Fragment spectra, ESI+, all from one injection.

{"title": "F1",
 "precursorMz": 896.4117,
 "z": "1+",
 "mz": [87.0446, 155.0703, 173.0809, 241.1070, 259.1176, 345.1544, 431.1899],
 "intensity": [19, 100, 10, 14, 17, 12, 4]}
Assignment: Likely CC(O)CC(=O)OC(C)CC(=O)OC(C)CC(=O)OC(C)CC(=O)OC(C)CC(=O)OC(C)CC(=O)OC(C)CC(=O)OC(C)CC(=O)OC(C)CC(=O)OC(C)CC(=O)O (C40H62O21, [M+NH4]+). Class: Carboxylic acids and derivatives. Estimated probability 0.71. tR 9.8 min.
Chance of each structure for C40H62O21 [M+NH4]+: CC(O)CC(=O)OC(C)CC(=O)OC(C)CC(=O)OC(C)CC(=O)OC(C)CC(=O)OC(C)CC(=O)OC(C)CC(=O)OC(C)CC(=O)OC(C)CC(=O)OC(C)CC(=O)O, p=0.71; not listed, p=0.29
Peaks: m/z 345.1544 C16H25O8+; m/z 259.1176 C12H19O6+; m/z 241.1070 C12H17O5+; m/z 173.0809 C8H13O4+; m/z 155.0703 C8H11O3+; m/z 87.0446 C4H7O2+

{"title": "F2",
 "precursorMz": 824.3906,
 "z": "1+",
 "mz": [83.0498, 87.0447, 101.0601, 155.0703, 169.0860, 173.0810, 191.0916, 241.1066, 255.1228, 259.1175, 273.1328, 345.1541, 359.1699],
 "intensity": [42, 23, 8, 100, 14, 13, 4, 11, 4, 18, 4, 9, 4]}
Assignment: Likely formula C37H58O19 ([M+NH4]+, ion C37H62NO19+). Estimated probability 0.81. tR 9.8 min.
Chance of each structure for C37H58O19 [M+NH4]+: COC(=O)CC(C)OC(=O)CC(C)OC(=O)CC(C)OC(=O)CC(C)OC(=O)CC(C)OC(=O)CC(C)OC(=O)CC(C)OC(=O)CC(C)OC(=O)CC(C)O (in silico), p=0.11; not listed, p=0.89
Peaks: m/z 359.1699 C17H27O8+; m/z 345.1541 C16H25O8+; m/z 273.1328 C13H21O6+; m/z 259.1175 C12H19O6+; m/z 255.1228 C13H19O5+; m/z 241.1066 C12H17O5+; m/z 191.0916 C8H15O5+; m/z 173.0810 C8H13O4+; m/z 169.0860 C9H13O3+; m/z 155.0703 C8H11O3+; m/z 101.0601 C5H9O2+; m/z 87.0447 C4H7O2+; m/z 83.0498 C5H7O+

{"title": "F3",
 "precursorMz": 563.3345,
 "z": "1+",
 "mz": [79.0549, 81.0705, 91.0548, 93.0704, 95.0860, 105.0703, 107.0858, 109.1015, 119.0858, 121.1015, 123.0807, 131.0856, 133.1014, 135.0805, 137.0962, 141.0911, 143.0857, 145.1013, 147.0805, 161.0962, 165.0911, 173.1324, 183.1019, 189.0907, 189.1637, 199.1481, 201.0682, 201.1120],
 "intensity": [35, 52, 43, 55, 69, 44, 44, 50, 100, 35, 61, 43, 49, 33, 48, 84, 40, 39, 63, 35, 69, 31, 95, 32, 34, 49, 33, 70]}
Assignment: Small ions: 173.1324 C13H17+, 143.0857 C11H11+, 141.0911 C8H13O2+, 137.0962 C9H13O+, 135.0805 C9H11O+, 123.0807 C8H11O+, 119.0858 C9H11+, 109.1015 C8H13+, 107.0858 C8H11+, 105.0703 C8H9+, 95.0860 C7H11+, 93.0704 C7H9+, 91.0548 C7H7+, 81.0705 C6H9+. Possible markers: 91.0548 (benzyl or tropylium). Ranked ion formulas (unconfirmed): C28H52O9P+ 0.41. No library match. tR 9.8 min.

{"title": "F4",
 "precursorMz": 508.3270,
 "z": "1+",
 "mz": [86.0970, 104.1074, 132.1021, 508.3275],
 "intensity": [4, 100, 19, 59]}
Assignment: [M+H]+ of C28H45NO7; probably CCC=CCC=CCC=CCC=CCC=CCC(=O)OCC(O)COC(OCC[N+](C)(C)C)C(=O)[O-] or a near isomer. Estimated probability 0.70. tR 9.6 min.
Chance of each structure for C28H45NO7 [M+H]+: CCC=CCC=CCC=CCC=CCC=CCC(=O)OCC(O)COC(OCC[N+](C)(C)C)C(=O)[O-], p=0.70; not listed, p=0.30
Peaks: m/z 508.3275 C28H46NO7+ (precursor); m/z 132.1021 C6H14NO2+; m/z 104.1074 C5H14NO+; m/z 86.0970 C5H12N+

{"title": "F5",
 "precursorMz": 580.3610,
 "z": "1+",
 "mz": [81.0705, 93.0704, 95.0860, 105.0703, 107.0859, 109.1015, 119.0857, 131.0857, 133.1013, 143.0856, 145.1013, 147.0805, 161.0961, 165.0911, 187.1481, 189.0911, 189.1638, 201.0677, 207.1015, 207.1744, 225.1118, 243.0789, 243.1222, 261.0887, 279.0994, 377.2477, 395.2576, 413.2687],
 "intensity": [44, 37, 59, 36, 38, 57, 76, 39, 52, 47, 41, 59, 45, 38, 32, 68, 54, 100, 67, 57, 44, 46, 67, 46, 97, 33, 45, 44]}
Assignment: Ranked ion formulas (unconfirmed): C28H55NO9P+ 0.60; C33H51NNaO6+ 0.08. If right, neutral C28H54NO9P, [M+H]+. Assuming C28H55NO9P+: assigned ions: 413.2687 C26H37O4+, 279.0994 C11H20O6P+, 261.0887 C11H18O5P+, 243.1222 C12H19O5+, 243.0789 C11H16O4P+, 225.1118 C12H17O4+, 207.1744 C14H23O+, 207.1015 C12H15O3+, 201.0677 C9H14O3P+, 189.1638 C14H21+, 189.0911 C12H13O2+, 187.1481 C14H19+, 165.0911 C10H13O2+, 161.0961 C11H13O+, 147.0805 C10H11O+, 143.0856 C11H11+, 119.0857 C9H11+, 109.1015 C8H13+, 107.0859 C8H11+, 105.0703 C8H9+, 95.0860 C7H11+, 93.0704 C7H9+, 81.0705 C6H9+. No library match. tR 9.7 min.

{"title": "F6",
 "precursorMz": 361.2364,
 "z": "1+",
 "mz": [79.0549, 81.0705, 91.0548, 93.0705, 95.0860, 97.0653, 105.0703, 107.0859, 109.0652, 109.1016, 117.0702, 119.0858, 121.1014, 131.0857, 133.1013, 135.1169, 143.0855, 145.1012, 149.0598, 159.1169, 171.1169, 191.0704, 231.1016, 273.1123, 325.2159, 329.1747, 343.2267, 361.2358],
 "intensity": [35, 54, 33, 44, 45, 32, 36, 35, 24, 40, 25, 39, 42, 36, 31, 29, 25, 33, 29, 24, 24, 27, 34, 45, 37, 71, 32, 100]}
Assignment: Likely formula C22H32O4 ([M+H]+, ion C22H33O4+). Estimated probability 0.85. tR 9.6 min.
Chance of each structure for C22H32O4 [M+H]+: Iloprost, CC#CCC(C)C(O)C=CC1C(O)CC2CC(=CCCCC(=O)O)CC21, p=0.16; not listed, p=0.84
Peaks: m/z 361.2358 C22H33O4+ (precursor); m/z 343.2267 C22H31O3+ (loss of H2O); m/z 325.2159 C22H29O2+ (loss of 2 H2O); m/z 231.1016 C14H15O3+; m/z 191.0704 C11H11O3+; m/z 171.1169 C13H15+; m/z 159.1169 C12H15+; m/z 149.0598 C9H9O2+; m/z 143.0855 C11H11+; m/z 135.1169 C10H15+; m/z 119.0858 C9H11+; m/z 117.0702 C9H9+; m/z 109.1016 C8H13+; m/z 109.0652 C7H9O+; m/z 107.0859 C8H11+; m/z 105.0703 C8H9+; m/z 97.0653 C6H9O+; m/z 95.0860 C7H11+; m/z 93.0705 C7H9+; m/z 91.0548 C7H7+; m/z 81.0705 C6H9+; m/z 79.0549 C6H7+

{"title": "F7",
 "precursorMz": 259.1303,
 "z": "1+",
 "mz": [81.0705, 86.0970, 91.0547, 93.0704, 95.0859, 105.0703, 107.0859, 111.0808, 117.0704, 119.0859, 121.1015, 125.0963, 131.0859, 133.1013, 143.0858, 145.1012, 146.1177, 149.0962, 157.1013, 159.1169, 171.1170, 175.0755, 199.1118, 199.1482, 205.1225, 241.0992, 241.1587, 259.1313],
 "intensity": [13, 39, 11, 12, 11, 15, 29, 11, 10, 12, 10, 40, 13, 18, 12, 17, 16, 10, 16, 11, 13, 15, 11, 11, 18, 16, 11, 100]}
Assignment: Small ions: 159.1169 C12H15+, 149.0962 C10H13O+, 146.1177 C7H16NO2+, 125.0963 C8H13O+, 119.0859 C9H11+, 117.0704 C9H9+, 111.0808 C7H11O+, 107.0859 C8H11+, 105.0703 C8H9+, 95.0859 C7H11+, 93.0704 C7H9+, 91.0547 C7H7+, 86.0970 C5H12N+. Possible markers: 91.0547 (benzyl or tropylium), 86.0970 (leucine or isoleucine immonium). Formula: undetermined. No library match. tR 9.4 min.

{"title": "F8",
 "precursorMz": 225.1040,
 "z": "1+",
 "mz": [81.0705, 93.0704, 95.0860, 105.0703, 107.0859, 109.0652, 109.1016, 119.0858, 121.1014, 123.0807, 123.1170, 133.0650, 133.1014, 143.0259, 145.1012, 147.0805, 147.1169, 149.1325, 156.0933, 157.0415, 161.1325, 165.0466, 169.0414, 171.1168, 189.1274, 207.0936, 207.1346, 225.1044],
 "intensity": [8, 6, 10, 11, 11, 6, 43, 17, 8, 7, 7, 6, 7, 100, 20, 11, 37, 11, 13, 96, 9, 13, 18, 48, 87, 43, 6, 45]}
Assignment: Likely formula C13H17ClO ([M+H]+, ion C13H18ClO+). Estimated probability 0.89. tR 9.7 min.
Peaks: m/z 225.1044 C13H18ClO+ (precursor); m/z 207.0936 C13H16Cl+ (loss of H2O); m/z 189.1274 C13H17O+ (loss of HCl); m/z 171.1168 C13H15+ (loss of H3ClO); m/z 169.0414 C9H10ClO+ (loss of C4H8); m/z 165.0466 C10H10Cl+ (loss of C3H8O); m/z 161.1325 C12H17+ (loss of CHClO); m/z 157.0415 C8H10ClO+ (loss of C5H8); m/z 149.1325 C11H17+ (loss of C2HClO); m/z 147.1169 C11H15+ (loss of C2H3ClO); m/z 147.0805 C10H11O+ (loss of C3H7Cl); m/z 143.0259 C7H8ClO+ (loss of C6H10); m/z 133.0650 C9H9O+ (loss of C4H9Cl); m/z 123.1170 C9H15+; m/z 123.0807 C8H11O+; m/z 119.0858 C9H11+; m/z 109.1016 C8H13+; m/z 109.0652 C7H9O+; m/z 107.0859 C8H11+; m/z 105.0703 C8H9+; m/z 95.0860 C7H11+; m/z 93.0704 C7H9+; m/z 81.0705 C6H9+

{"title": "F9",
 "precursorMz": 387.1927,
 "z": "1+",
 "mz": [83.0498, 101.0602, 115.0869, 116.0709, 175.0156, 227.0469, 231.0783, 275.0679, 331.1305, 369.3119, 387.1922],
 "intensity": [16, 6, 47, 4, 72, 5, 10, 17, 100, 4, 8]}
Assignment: Ion formula probably C21H27N2O5+. A better scan would help confirm this. tR 9.5 min.

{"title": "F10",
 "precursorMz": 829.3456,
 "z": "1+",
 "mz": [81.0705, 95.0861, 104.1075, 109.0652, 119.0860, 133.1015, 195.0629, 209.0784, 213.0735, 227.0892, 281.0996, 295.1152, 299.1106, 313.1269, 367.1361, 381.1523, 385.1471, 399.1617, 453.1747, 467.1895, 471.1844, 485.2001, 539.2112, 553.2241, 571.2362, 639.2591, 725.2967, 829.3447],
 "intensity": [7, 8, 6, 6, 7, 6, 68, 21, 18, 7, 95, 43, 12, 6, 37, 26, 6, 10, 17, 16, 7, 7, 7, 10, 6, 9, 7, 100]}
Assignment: Ion formula probably C37H58NaO19+. Estimated probability 0.59. tR 9.8 min.
Peaks: m/z 829.3447 C37H58NaO19+ (precursor); m/z 571.2362 C25H40NaO13+; m/z 485.2001 C21H34NaO11+; m/z 471.1844 C20H32NaO11+; m/z 467.1895 C21H32NaO10+; m/z 399.1617 C17H28NaO9+; m/z 385.1471 C16H26NaO9+; m/z 381.1523 C17H26NaO8+; m/z 367.1361 C16H24NaO8+; m/z 313.1269 C13H22NaO7+; m/z 299.1106 C12H20NaO7+; m/z 295.1152 C13H20NaO6+; m/z 281.0996 C12H18NaO6+; m/z 227.0892 C9H16NaO5+; m/z 213.0735 C8H14NaO5+; m/z 209.0784 C9H14NaO4+; m/z 195.0629 C8H12NaO4+; m/z 119.0860 C9H11+; m/z 109.0652 C7H9O+; m/z 95.0861 C7H11+; m/z 81.0705 C6H9+

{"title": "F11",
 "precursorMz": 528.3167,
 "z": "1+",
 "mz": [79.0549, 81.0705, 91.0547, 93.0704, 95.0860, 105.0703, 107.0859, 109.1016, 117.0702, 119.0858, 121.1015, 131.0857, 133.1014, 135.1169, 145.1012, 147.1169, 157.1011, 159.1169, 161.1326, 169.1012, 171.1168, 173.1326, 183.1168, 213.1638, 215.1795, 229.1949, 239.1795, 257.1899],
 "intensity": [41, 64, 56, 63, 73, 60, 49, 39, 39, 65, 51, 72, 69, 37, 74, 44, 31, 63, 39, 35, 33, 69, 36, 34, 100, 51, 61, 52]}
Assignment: Ion formula probably C27H46NO9+. Estimated probability 0.60. tR 9.7 min.
Peaks: m/z 257.1899 C18H25O+; m/z 239.1795 C18H23+; m/z 229.1949 C17H25+; m/z 215.1795 C16H23+; m/z 213.1638 C16H21+; m/z 183.1168 C14H15+; m/z 173.1326 C13H17+; m/z 171.1168 C13H15+; m/z 169.1012 C13H13+; m/z 161.1326 C12H17+; m/z 159.1169 C12H15+; m/z 157.1011 C12H13+; m/z 147.1169 C11H15+; m/z 135.1169 C10H15+; m/z 119.0858 C9H11+; m/z 117.0702 C9H9+; m/z 109.1016 C8H13+; m/z 107.0859 C8H11+; m/z 105.0703 C8H9+; m/z 95.0860 C7H11+; m/z 93.0704 C7H9+; m/z 91.0547 C7H7+; m/z 81.0705 C6H9+; m/z 79.0549 C6H7+

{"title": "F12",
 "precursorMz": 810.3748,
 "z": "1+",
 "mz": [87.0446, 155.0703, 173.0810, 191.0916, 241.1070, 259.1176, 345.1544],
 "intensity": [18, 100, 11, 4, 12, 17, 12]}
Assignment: Likely CC(O)CC(=O)OC(C)CC(=O)OC(C)CC(=O)OC(C)CC(=O)OC(C)CC(=O)OC(C)CC(=O)OC(C)CC(=O)OC(C)CC(=O)OC(C)CC(=O)O (C36H56O19, [M+NH4]+). Class: Carboxylic acids and derivatives. Estimated probability 0.75. tR 9.6 min.
Chance of each structure for C36H56O19 [M+NH4]+: CC(O)CC(=O)OC(C)CC(=O)OC(C)CC(=O)OC(C)CC(=O)OC(C)CC(=O)OC(C)CC(=O)OC(C)CC(=O)OC(C)CC(=O)OC(C)CC(=O)O, p=0.75; not listed, p=0.25
Peaks: m/z 345.1544 C16H25O8+; m/z 259.1176 C12H19O6+; m/z 241.1070 C12H17O5+; m/z 191.0916 C8H15O5+; m/z 173.0810 C8H13O4+; m/z 155.0703 C8H11O3+; m/z 87.0446 C4H7O2+

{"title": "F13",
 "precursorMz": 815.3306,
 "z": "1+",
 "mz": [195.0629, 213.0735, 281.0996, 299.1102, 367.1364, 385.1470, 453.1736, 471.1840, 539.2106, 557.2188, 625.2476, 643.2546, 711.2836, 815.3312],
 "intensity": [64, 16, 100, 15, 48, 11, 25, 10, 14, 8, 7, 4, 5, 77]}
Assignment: Likely CC(O)CC(=O)OC(C)CC(=O)OC(C)CC(=O)OC(C)CC(=O)OC(C)CC(=O)OC(C)CC(=O)OC(C)CC(=O)OC(C)CC(=O)OC(C)CC(=O)O (C36H56O19, [M+Na]+). Estimated probability 0.78. tR 9.6 min.
Chance of each structure for C36H56O19 [M+Na]+: CC(O)CC(=O)OC(C)CC(=O)OC(C)CC(=O)OC(C)CC(=O)OC(C)CC(=O)OC(C)CC(=O)OC(C)CC(=O)OC(C)CC(=O)OC(C)CC(=O)O, p=0.78; not listed, p=0.22
Peaks: m/z 815.3312 C36H56NaO19+ (precursor); m/z 711.2836 C32H48NaO16+; m/z 625.2476 C28H42NaO14+; m/z 539.2106 C24H36NaO12+; m/z 471.1840 C20H32NaO11+; m/z 453.1736 C20H30NaO10+; m/z 385.1470 C16H26NaO9+; m/z 367.1364 C16H24NaO8+; m/z 299.1102 C12H20NaO7+; m/z 281.0996 C12H18NaO6+; m/z 213.0735 C8H14NaO5+; m/z 195.0629 C8H12NaO4+

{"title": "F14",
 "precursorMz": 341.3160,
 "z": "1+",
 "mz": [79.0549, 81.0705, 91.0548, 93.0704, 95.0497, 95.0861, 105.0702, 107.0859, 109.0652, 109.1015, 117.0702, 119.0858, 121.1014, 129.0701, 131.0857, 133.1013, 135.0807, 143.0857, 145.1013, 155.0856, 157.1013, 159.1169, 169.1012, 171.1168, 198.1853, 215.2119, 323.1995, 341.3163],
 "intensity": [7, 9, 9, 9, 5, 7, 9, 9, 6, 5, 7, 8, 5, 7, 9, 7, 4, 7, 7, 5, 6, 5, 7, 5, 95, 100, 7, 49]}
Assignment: Likely formula C20H40N2O2 ([M+H]+, ion C20H41N2O2+). Estimated probability 0.90. tR 9.6 min.
Chance of each structure for C20H40N2O2 [M+H]+: N-[4-(octanoylamino)butyl]octanamide, CCCCCCCC(=O)NCCCCNC(=O)CCCCCCC, p=0.17; not listed, p=0.83
Peaks: m/z 341.3163 C20H41N2O2+ (precursor); m/z 215.2119 C12H27N2O+; m/z 198.1853 C12H24NO+; m/z 171.1168 C13H15+; m/z 159.1169 C12H15+; m/z 157.1013 C12H13+; m/z 143.0857 C11H11+; m/z 135.0807 C9H11O+; m/z 129.0701 C10H9+; m/z 119.0858 C9H11+; m/z 117.0702 C9H9+; m/z 109.1015 C8H13+; m/z 109.0652 C7H9O+; m/z 107.0859 C8H11+; m/z 105.0702 C8H9+; m/z 95.0861 C7H11+; m/z 95.0497 C6H7O+; m/z 93.0704 C7H9+; m/z 91.0548 C7H7+; m/z 81.0705 C6H9+; m/z 79.0549 C6H7+

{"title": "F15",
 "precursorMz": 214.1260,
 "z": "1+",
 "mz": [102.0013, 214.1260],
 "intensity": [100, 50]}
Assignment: Likely Octhilinone, CCCCCCCCn1sccc1=O (C11H19NOS, [M+H]+). A better scan would help confirm this. Estimated probability 0.80. tR 9.6 min.
Chance of each structure for C11H19NOS [M+H]+: Octhilinone, CCCCCCCCn1sccc1=O, p=0.80; 2-octoxy-1,3-thiazole, CCCCCCCCOc1nccs1, p=0.05; not listed, p=0.15
Peaks: m/z 214.1260 C11H20NOS+ (precursor); m/z 102.0013 C3H4NOS+

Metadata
Source given for the study: environmental samples
Acquired on: Q Exactive
Material: seawater dissolved organic matter
Method: DDA acquisition, positive mode
Title: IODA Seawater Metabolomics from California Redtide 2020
